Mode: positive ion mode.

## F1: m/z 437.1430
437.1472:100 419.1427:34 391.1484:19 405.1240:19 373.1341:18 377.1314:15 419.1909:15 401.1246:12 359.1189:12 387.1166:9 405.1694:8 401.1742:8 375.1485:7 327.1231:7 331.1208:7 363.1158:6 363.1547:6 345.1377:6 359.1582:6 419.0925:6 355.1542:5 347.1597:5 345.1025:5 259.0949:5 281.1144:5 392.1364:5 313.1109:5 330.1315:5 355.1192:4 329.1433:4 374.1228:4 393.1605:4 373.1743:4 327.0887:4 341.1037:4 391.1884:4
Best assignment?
Tentative composition C21H25O10+. A better scan would help confirm this. Eluted at 3.4 min.

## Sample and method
Source given for the study: environmental samples
Mass spectrometer: Q Exactive
Material: deep seawater dissolved organic matter
Setting: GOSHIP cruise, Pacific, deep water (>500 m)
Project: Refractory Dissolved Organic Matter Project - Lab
Keywords: dissolved organic matter
